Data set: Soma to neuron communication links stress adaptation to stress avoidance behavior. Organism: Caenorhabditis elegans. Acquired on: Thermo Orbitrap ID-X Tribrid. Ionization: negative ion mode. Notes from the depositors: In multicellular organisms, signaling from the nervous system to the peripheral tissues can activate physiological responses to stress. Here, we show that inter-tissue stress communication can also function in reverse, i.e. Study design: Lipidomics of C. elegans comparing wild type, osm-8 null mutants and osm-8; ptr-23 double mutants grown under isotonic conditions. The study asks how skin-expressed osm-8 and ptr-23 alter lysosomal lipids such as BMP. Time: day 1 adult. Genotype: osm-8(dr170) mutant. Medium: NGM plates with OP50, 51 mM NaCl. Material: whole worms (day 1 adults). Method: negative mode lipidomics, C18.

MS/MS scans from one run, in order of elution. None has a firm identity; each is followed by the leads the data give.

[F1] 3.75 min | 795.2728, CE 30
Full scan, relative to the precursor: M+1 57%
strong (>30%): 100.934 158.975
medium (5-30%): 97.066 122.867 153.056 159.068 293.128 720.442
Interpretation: Formula: undetermined. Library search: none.

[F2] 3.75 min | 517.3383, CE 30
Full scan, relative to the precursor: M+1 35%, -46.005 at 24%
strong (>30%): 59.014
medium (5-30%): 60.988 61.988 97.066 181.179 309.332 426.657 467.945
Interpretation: Tentative formulas, best first: C28H45N4O5- (score 0.09, explains 54%). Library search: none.

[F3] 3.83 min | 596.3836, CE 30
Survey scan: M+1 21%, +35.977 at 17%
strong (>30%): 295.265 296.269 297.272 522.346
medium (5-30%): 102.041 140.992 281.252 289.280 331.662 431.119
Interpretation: Tentative composition C29H57NO9P-. What was isolated is the M+2 isotope of that ion.

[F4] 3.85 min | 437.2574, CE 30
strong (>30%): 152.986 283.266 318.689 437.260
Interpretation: Tentative composition C21H41O7S-. The spectrum may be mixed.

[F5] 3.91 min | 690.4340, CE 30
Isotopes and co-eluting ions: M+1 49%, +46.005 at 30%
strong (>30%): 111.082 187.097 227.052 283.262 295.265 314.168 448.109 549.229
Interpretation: Tentative composition C35H65NO10P-.
Peak formulas, by exact mass: 111.082: C7H11O- | 187.097: C9H15O4- | 295.265: C19H35O2-

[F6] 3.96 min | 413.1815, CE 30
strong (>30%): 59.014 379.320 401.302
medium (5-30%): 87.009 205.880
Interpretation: Tentative composition C20H29O9-. The spectrum may be mixed.
Peak formulas, by exact mass: 59.014: C2H3O2- | 87.009: C3H3O3-

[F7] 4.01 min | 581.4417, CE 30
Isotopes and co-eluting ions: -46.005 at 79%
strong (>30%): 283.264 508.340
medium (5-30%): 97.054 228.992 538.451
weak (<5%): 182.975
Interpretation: Tentative formulas, best first: C34H61O7- (score 0.72, explains 66%). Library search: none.

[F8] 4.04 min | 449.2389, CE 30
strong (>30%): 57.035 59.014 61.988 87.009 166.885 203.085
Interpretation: Tentative composition C21H37O10-. Another ion of the same compound would help confirm this. The spectrum may be mixed.
Peak formulas, by exact mass: 57.035: C3H5O- | 59.014: C2H3O2- | 87.009: C3H3O3-

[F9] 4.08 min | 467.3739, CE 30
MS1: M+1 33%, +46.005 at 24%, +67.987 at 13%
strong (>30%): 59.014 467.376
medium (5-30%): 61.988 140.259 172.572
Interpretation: Tentative composition C28H51O5-. A better scan would help confirm this.

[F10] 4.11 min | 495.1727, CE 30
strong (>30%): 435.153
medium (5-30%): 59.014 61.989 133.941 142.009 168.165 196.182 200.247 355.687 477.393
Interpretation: Neutral losses: C2H4O2 to 435.153. Tentative formulas, best first: C21H27N4O10- (score 0.21, explains 50%). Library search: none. The spectrum may be mixed.

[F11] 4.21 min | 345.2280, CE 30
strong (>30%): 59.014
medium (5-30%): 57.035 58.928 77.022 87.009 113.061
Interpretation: Tentative composition C18H33O6-. The spectrum may be mixed.
Peak formulas, by exact mass: 57.035: C3H5O- | 59.014: C2H3O2- | 87.009: C3H3O3- | 113.061: C6H9O2-

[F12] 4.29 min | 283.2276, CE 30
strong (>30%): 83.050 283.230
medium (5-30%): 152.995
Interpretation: Tentative composition C17H31O3-. Another ion of the same compound would help confirm this. The spectrum may be mixed.
Peak formulas, by exact mass: 83.050: C5H7O- | 283.230: precursor

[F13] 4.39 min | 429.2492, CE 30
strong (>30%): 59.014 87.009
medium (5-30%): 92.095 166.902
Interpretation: Tentative composition C22H37O8-. The spectrum may be mixed.
Peak formulas, by exact mass: 59.014: C2H3O2- | 87.009: C3H3O3-

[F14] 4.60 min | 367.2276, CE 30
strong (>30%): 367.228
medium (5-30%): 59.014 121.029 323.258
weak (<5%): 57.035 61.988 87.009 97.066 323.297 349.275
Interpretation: Formula: undetermined. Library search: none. The spectrum may be mixed.

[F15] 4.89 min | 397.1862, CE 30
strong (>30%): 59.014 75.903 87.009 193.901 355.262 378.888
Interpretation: Tentative composition C20H29O8-.

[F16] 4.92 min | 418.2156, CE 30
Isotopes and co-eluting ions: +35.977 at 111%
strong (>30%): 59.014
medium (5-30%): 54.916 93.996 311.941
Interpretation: Composition C20H33O9-; not identified further. What was isolated is the M+1 isotope of that ion.

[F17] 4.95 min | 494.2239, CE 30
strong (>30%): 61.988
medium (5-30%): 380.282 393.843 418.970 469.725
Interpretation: Tentative formulas, best first: C21H36NO12- (score 0.14, explains 34%). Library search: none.

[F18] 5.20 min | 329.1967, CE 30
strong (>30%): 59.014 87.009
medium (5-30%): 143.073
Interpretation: Tentative composition C17H29O6-. The spectrum may be mixed.
Peak formulas, by exact mass: 59.014: C2H3O2- | 87.009: C3H3O3-

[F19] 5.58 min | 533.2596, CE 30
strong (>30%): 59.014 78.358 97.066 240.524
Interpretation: Tentative composition C25H41O12-. Another ion of the same compound would help confirm this. The spectrum may be mixed.
Peak formulas, by exact mass: 59.014: C2H3O2- | 97.066: C6H9O-

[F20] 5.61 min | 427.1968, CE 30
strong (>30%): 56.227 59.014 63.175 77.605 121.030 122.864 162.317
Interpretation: Tentative composition C21H31O9-. Much of the strong signal is not assigned to this ion. The spectrum may be mixed.

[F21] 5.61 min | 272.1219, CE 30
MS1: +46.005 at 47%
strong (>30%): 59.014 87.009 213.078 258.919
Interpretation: Composition C13H19O6-; not identified further. What was isolated is the M+1 isotope of that ion.

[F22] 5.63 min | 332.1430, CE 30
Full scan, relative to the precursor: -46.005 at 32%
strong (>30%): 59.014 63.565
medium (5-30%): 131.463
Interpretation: Composition C15H23O8-; not identified further. What was isolated is the M+1 isotope of that ion.

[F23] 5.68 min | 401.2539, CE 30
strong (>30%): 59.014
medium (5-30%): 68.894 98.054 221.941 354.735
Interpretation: Tentative composition C21H37O7-. The spectrum may be mixed.
Peak formulas, by exact mass: 59.014: C2H3O2-

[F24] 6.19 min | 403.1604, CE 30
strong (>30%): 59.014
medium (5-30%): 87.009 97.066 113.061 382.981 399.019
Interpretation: Tentative composition C18H27O10-. The spectrum may be mixed.
Peak formulas, by exact mass: 59.014: C2H3O2- | 87.009: C3H3O3- | 97.066: C6H9O- | 113.061: C6H9O2-

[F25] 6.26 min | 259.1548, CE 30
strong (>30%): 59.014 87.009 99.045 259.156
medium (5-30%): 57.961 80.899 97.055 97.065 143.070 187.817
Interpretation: Composition C13H23O5-; not identified further. A better scan would help confirm this. The spectrum may be mixed.
Peak formulas, by exact mass: 59.014: C2H3O2- | 87.009: C3H3O3- | 97.065: C6H9O- | 99.045: C5H7O2- | 259.156: precursor

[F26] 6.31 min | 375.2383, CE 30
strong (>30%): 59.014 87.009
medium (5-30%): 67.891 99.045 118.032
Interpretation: C19H35O7-; most likely C19H36O7 as [M-H]-. No structure assigned.
Peak formulas, by exact mass: 59.014: C2H3O2- | 87.009: C3H3O3- | 99.045: C5H7O2-

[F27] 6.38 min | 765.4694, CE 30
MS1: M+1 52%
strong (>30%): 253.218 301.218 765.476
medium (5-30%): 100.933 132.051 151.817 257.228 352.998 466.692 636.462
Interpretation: Tentative composition C42H70O10P-.

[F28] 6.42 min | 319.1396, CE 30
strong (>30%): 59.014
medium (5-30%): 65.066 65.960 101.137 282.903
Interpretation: Composition C14H23O8-; not identified further. Much of the strong signal is not assigned to this ion. The spectrum may be mixed.

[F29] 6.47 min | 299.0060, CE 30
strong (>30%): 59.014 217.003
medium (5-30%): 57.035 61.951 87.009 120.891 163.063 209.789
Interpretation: Formula: undetermined. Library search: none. The spectrum may be mixed.

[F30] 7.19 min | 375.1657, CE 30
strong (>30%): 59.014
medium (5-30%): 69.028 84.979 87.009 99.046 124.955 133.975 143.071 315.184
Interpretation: Tentative composition C17H27O9-. The spectrum may be mixed.
Peak formulas, by exact mass: 59.014: C2H3O2- | 87.009: C3H3O3- | 99.046: C5H7O2- | 143.071: C7H11O3-

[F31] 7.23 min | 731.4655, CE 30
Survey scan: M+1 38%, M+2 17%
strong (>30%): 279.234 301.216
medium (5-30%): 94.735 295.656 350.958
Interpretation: Composition C42H68O8P-; not identified further. A better scan would help confirm this.

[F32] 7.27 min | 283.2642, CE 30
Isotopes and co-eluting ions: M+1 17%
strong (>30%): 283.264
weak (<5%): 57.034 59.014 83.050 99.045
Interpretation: C18H35O2-; most likely C18H36O2 as [M-H]-. No structure assigned.
Peak formulas, by exact mass: 57.034: C3H5O- | 59.014: C2H3O2- | 83.050: C5H7O- | 99.045: C5H7O2- | 283.264: precursor

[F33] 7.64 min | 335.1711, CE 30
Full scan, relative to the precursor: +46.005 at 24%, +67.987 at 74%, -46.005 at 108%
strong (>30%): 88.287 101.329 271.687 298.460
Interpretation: Tentative composition C15H27O8-. Another ion of the same compound would help confirm this. Much of the strong signal is not assigned to this ion.

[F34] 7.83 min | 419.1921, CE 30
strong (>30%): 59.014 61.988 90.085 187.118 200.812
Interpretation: Composition C19H31O10-; not identified further. A better scan would help confirm this. Much of the strong signal is not assigned to this ion. The spectrum may be mixed.
